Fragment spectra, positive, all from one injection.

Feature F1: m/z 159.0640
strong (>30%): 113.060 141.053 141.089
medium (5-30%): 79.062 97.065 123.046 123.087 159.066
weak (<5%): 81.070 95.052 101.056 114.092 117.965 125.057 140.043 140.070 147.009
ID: Losses from the precursor: H2O to 141.053. Fragments with one fitting formula: 113.060 C6H9O2+, 97.065 C6H9O+. Observed at 0.7 min.

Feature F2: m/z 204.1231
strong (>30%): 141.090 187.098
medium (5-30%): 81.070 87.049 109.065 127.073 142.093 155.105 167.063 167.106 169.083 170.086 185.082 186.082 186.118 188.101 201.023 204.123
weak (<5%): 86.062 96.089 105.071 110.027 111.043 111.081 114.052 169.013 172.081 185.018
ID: Ion formula C9H18NO4+; adduct and structure open. Observed at 0.8 min.

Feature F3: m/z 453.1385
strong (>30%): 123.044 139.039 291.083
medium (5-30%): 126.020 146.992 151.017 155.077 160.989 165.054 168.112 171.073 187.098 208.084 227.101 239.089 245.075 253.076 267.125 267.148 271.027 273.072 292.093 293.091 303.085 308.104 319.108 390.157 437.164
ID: Ion C21H25O11+, likely [M+H]+ of C21H24O11; structure open. Class: Flavonoids. Observed at 0.8 min.
Annotated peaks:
  123.044 = C7H7O2+
  139.039 = C7H7O3+
  146.992 = C4H3O6+
  165.054 = C9H9O3+
  292.093 = C15H16O6+•
  303.085 = C16H15O6+ (loss of C5H10O5)
Ranked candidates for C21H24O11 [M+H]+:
  Catechin-5-O-glucoside, OCC1OC(Oc2cc(O)cc3c2CC(O)C(c2ccc(O)c(O)c2)O3)C(O)C(O)C1O: 0.15
  Catechin 7-O-glucopyranoside, OCC1OC(Oc2cc(O)c3c(c2)OC(c2ccc(O)c(O)c2)C(O)C3)C(O)C(O)C1O: 0.14
  Catechin 3-O-glucose, OCC1OC(OC2Cc3c(O)cc(O)cc3OC2c2ccc(O)c(O)c2)C(O)C(O)C1O: 0.04
  none of these: 0.67

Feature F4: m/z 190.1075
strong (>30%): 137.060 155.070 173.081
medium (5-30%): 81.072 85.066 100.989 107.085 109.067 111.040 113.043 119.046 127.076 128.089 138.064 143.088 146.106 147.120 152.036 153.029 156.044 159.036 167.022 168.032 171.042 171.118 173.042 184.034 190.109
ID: Ion formula C8H16NO4+; adduct and structure open. This scan alone may not settle the call. Observed at 1.2 min.
Annotated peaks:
  137.060 = C8H9O2+ (loss of 2 H2O + NH3)
  155.070 = C8H11O3+ (loss of H2O + NH3)
  173.081 = C8H13O4+ (loss of NH3)
  190.109 = C8H16NO4+ (precursor)

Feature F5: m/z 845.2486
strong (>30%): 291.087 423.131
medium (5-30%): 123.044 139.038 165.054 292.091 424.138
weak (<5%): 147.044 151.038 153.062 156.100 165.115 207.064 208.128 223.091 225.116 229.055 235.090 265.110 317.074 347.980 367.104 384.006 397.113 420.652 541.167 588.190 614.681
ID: Ion formula C40H45O20+; adduct and structure open. Another ion of the same compound would help confirm this. Observed at 1.6 min.

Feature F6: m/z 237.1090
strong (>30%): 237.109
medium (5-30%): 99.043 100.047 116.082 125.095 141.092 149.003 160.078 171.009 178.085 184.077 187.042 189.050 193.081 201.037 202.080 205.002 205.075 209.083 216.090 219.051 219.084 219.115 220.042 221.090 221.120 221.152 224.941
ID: Fragments with one fitting formula: 116.082 C4H10N3O+. Observed at 1.6 min.

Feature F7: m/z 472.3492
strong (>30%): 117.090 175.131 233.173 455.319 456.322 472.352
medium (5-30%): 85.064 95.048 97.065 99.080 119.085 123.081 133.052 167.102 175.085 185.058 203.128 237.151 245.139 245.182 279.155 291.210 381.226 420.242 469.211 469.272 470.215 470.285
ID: Fragments with one fitting formula: 119.085 C9H11+, 117.090 C6H13O2+, 99.080 C6H11O+, 97.065 C6H9O+, 85.064 C5H9O+. Observed at 3.7 min.

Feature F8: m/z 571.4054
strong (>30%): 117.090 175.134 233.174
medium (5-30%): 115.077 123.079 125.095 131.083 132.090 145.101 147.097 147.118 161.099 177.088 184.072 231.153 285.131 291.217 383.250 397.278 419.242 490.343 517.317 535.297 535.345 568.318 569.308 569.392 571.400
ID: Fragments with one fitting formula: 145.101 C11H13+, 125.095 C8H13O+. Observed at 4.3 min.

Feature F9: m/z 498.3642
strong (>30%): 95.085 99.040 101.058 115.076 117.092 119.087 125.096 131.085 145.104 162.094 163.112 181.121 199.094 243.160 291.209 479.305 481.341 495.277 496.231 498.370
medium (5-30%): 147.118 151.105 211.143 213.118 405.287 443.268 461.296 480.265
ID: Fragments with one fitting formula: 163.112 C11H15O+, 131.085 C10H11+, 95.085 C7H11+. Observed at 4.4 min.

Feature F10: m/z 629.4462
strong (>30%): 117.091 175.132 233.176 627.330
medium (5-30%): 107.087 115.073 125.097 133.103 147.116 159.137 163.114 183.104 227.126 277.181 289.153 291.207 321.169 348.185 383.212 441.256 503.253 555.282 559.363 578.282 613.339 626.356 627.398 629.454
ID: Fragments with one fitting formula: 159.137 C9H19O2+, 117.091 C6H13O2+. Observed at 4.6 min.

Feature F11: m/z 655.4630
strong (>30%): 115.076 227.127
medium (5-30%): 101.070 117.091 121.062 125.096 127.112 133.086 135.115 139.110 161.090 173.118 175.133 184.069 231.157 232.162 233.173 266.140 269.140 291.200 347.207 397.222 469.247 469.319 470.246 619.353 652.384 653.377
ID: Fragments with one fitting formula: 133.086 C6H13O3+, 125.096 C8H13O+, 117.091 C6H13O2+, 101.070 C4H9N2O+. Observed at 5.3 min.

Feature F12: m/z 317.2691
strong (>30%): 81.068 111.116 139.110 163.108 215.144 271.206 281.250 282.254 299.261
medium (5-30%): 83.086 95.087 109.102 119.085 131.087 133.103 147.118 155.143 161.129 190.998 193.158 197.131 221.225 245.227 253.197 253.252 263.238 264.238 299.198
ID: Best ion formula, uncertain: C18H37O4+. Observed at 5.3 min.

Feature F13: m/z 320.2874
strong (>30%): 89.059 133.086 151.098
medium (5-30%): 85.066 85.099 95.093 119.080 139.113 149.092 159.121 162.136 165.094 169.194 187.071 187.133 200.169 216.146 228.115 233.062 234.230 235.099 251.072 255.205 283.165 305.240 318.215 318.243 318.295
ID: Best ion formula, uncertain: C18H39O4+. The selected precursor is its M+1 isotope peak. Observed at 5.5 min.

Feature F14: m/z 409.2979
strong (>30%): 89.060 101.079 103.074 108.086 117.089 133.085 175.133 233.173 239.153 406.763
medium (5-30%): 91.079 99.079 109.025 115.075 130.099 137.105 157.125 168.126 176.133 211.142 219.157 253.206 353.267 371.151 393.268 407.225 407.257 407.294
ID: Fragments with one fitting formula: 115.075 C6H11O2+, 89.060 C4H9O2+. Observed at 5.7 min.

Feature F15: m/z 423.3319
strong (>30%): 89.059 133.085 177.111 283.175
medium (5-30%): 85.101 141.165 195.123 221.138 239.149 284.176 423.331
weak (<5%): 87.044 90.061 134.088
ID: [M+H]+ of C22H46O7; a weak lead is CCCCCCCCCCOCCOCCOCCOCCOCCOCCO or something close to it. Class: Organooxygen compounds. Observed at 5.7 min.
Annotated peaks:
  85.101 = C6H13+
  89.059 = C4H9O2+
  133.085 = C6H13O3+
  177.111 = C8H17O4+
  195.123 = C8H19O5+
  221.138 = C10H21O5+
  239.149 = C10H23O6+ (loss of C12H24O)
  283.175 = C12H27O7+ (loss of C10H20)
  423.331 = C22H47O7+ (precursor)
Ranked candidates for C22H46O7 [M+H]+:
  CCCCCCCCCCOCCOCCOCCOCCOCCOCCO: 0.62
  CCCCCC(CCC)COCCOCCOCCOCCOCCOCCO: 0.05
  none of these: 0.33
